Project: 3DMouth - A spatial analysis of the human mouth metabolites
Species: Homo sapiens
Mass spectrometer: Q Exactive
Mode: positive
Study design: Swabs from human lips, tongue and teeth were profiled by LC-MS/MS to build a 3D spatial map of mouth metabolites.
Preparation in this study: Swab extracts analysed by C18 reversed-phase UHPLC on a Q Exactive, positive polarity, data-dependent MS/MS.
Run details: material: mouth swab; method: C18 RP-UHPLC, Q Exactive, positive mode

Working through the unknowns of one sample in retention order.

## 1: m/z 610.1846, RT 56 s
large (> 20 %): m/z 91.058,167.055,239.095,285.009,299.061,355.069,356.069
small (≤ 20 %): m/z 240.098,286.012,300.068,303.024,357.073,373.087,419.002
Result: Reads as siloxane background ion. Estimated probability 0.95.

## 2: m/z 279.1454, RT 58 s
large (> 20 %): m/z 88.076 [C4H10NO+],149.023 [C8H5O3+],219.080
small (≤ 20 %): m/z 89.060,100.114 [C6H14N+],107.072 [C4H11O3+],155.072,173.081 [C9H9N4+],192.077 [C9H10N3O2+],193.100,237.090,245.186,251.163,279.144 [C13H19N4O3+ (precursor)]
Result: Likely formula C13H18N4O3 ([M+H]+, ion C13H19N4O3+). Estimated probability 0.87.

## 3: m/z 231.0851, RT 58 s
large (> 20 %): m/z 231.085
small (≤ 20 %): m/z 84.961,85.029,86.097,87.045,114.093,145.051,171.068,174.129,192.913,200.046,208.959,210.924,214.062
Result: Ion formula probably C9H12N4NaO2+. This scan alone may not settle the call.

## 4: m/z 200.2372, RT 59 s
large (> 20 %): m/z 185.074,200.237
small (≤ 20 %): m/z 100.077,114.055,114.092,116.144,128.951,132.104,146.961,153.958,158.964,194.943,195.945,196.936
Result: Ion formula probably C13H30N+.

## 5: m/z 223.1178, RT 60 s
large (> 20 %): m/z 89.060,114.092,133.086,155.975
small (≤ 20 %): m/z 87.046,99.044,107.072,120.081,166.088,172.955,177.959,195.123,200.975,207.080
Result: Losses from the precursor: CO to 195.123. Low-mass fragments fit 89.060 C4H9O2+, 87.046 C4H7O2+. Commonly read as 89.060 (polyethylene glycol unit), though other structures fit. Candidate ion formulas, none certain: C10H15N4O2+ (69% of fragment height).

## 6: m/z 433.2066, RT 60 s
large (> 20 %): m/z 155.070,173.081 [C8H13O4+],433.206 [C20H33O10+ (precursor)]
small (≤ 20 %): m/z 83.050 [C5H7O+],101.060,111.044 [C6H7O2+],127.075 [C7H11O2+],129.055 [C6H9O3+],156.073,174.084,199.097,217.107 [C10H17O5+],261.133,389.180 [C18H29O9+]
Result: Tentatively 1,4,7,14,17,20-hexaoxacyclohexacosane-8,13,21,26-tetrone, O=C1CCCCC(=O)OCCOCCOC(=O)CCCCC(=O)OCCOCCO1 (C20H32O10, [M+H]+). Estimated probability 0.67.
Possible structures for C20H32O10 [M+H]+ (probability): 1,4,7,14,17,20-hexaoxacyclohexacosane-8,13,21,26-tetrone, O=C1CCCCC(=O)OCCOCCOC(=O)CCCCC(=O)OCCOCCO1 (0.67); not listed (0.33)

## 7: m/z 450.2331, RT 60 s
large (> 20 %): m/z 155.070,173.081 [C8H13O4+],433.206 [C20H33O10+],434.210
small (≤ 20 %): m/z 83.050 [C5H7O+],111.046 [C6H7O2+],127.077,129.055 [C6H9O3+],156.076,217.107 [C10H17O5+],345.161,389.181 [C18H29O9+],433.150,435.220
Result: Likely 1,4,7,14,17,20-hexaoxacyclohexacosane-8,13,21,26-tetrone, O=C1CCCCC(=O)OCCOCCOC(=O)CCCCC(=O)OCCOCCO1 (C20H32O10, [M+NH4]+). Estimated probability 0.74.
Possible structures for C20H32O10 [M+NH4]+ (probability): 1,4,7,14,17,20-hexaoxacyclohexacosane-8,13,21,26-tetrone, O=C1CCCCC(=O)OCCOCCOC(=O)CCCCC(=O)OCCOCCO1 (0.74); not listed (0.26)

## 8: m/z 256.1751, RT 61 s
large (> 20 %): m/z 89.060 [C4H9O2+ (piece *CCOCCO)],133.086,239.149 [C10H23O6+]
small (≤ 20 %): m/z 90.065,107.072,140.070,151.086,151.095,151.098,177.115,195.125,200.922,228.916,240.157
Result: Likely pentaethylene glycol, OCCOCCOCCOCCOCCO (C10H22O6, [M+NH4]+). Likely class: Organooxygen compounds. Estimated probability 0.89.
Possible structures for C10H22O6 [M+NH4]+ (probability): pentaethylene glycol, OCCOCCOCCOCCOCCO (0.89); not listed (0.11)

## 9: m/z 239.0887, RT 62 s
large (> 20 %): m/z 89.060 [C4H9O2+],133.086,195.123,239.089 [C10H16NaO5+ (precursor)]
small (≤ 20 %): m/z 87.044 [C4H7O2+],90.064,103.039 [C4H7O3+],103.076 [C5H11O2+],107.071 [C4H11O3+],151.097 [C6H15O4+],177.112,194.943,205.107,223.118
Result: Tentatively Lactone G (AA-DEG), O=C1CCCCC(=O)OCCOCCO1 (C10H16O5, [M+Na]+). Another ion of the same compound would help confirm this. Estimated probability 0.58.

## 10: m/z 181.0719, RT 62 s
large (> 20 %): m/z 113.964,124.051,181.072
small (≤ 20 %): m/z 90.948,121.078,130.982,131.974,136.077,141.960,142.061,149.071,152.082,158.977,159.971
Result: Likely formula C7H8N4O2 ([M+H]+, ion C7H9N4O2+).

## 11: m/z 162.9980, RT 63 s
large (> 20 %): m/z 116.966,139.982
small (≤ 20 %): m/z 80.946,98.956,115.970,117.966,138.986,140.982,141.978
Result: Reads as inorganic or metal-containing ion. Estimated probability 0.80.

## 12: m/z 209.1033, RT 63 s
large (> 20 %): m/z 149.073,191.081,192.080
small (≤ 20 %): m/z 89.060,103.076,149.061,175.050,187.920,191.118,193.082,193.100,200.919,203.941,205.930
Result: Ion formula probably C9H13N4O2+. Another ion of the same compound would help confirm this.

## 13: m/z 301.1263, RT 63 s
large (> 20 %): m/z 214.062 [C11H8N3O2+],301.126 [C13H18N4NaO3+ (precursor)]
small (≤ 20 %): m/z 102.092 [C5H12NO+],120.028,136.063,155.072,215.064,241.261
Result: Likely formula C13H18N4O3 ([M+Na]+, ion C13H18N4NaO3+). Another ion of the same compound would help confirm this. Estimated probability 0.82.

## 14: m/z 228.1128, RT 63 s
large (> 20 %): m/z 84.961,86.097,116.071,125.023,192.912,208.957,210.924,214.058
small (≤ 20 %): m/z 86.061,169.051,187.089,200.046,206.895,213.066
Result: Ion formula probably C11H15N3NaO+. Another ion of the same compound would help confirm this. Some main peaks are unassigned, so the spectrum may be mixed.

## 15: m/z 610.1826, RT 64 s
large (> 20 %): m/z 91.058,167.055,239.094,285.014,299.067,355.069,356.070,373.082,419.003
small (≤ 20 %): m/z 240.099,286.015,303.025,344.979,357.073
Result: Reads as siloxane background ion. Estimated probability 0.95.
